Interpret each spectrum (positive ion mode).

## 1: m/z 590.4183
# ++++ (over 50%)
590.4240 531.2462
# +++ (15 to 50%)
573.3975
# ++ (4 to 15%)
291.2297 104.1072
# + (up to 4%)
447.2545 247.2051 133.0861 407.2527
Ion formula C31H60NO9+; adduct and structure open. Elutes at 1.3 min.

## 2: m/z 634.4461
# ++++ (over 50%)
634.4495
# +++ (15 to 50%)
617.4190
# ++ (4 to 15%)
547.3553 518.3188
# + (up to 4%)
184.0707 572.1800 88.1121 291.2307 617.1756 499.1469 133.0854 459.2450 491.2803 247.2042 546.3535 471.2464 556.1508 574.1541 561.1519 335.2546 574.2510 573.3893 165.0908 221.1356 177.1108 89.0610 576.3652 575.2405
Ion formula probably C33H64NO10+. A better scan would help confirm this. Elutes at 1.5 min.

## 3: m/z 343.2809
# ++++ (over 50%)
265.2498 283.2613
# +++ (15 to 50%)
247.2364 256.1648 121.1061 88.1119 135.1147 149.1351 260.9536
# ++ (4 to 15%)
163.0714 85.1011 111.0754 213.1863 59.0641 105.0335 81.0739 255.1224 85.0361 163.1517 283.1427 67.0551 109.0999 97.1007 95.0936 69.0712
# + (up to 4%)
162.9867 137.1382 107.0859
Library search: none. No formula scored well. Losses from the precursor: C2H4O2 to 283.2613. By mass alone: 88.1119 C5H14N+, 85.1011 C6H13+, 67.0551 C5H7+. Elutes at 1.6 min.

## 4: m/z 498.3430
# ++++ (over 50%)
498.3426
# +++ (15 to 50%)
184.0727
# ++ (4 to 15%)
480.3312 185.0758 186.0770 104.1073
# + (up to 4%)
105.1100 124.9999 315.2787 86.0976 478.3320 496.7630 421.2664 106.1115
Ion formula probably C24H51NO7P+. What was isolated is the M+2 isotope of that ion. Elutes at 1.6 min.

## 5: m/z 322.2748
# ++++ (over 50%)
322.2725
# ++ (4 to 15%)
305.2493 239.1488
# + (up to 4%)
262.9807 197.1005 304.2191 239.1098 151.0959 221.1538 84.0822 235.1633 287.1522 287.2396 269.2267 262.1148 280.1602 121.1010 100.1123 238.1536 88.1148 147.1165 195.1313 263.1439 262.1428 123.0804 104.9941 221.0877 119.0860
Ion formula probably C20H36NO2+. A better scan would help confirm this. Elutes at 1.8 min.

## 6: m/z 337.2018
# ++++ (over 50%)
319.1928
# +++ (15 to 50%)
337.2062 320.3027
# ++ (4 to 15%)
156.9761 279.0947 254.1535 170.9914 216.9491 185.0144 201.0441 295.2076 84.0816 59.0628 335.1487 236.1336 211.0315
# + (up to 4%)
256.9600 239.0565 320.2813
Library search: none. No formula scored well. Losses from the precursor: H2O to 319.1928. By mass alone: 84.0816 C5H10N+. Elutes at 1.9 min.

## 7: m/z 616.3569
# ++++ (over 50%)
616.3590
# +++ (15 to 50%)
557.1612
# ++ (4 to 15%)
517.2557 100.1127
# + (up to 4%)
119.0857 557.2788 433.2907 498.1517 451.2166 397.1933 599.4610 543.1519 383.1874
Ion formula probably C29H56NNaO9P+. This ion alone may not settle the call. Elutes at 1.9 min.

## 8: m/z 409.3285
# ++++ (over 50%)
409.3308 [C25H45O4+ (precursor)]
# ++ (4 to 15%)
165.0902 [C10H13O2+] 151.0755 [C9H11O2+] 177.0914 [C11H13O2+] 293.2086 [C18H29O3+] 163.0749 [C10H11O2+] 307.2253 [C19H31O3+] 279.1917 191.1065 [C12H15O2+] 391.3205 [C25H43O3+ loss of H2O] 251.1612 247.1693 71.0883 335.2538 205.1217 [C13H17O2+] 179.1042 265.1813 [C16H25O3+] 321.2438 [C20H33O3+ loss of C5H12O] 233.1510 373.3006
# + (up to 4%)
219.1354 85.1014 [C6H13+] 275.2002 355.2942 57.0722 303.2363 209.1171 [C12H17O3+] 181.0857 [C10H13O3+]
Ion formula probably C25H45O4+. A better scan would help confirm this. Elutes at 1.9 min.

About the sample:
Source: Rattus norvegicus
Sample metadata: material: plasma; method: RP LC-QTOF
Dataset: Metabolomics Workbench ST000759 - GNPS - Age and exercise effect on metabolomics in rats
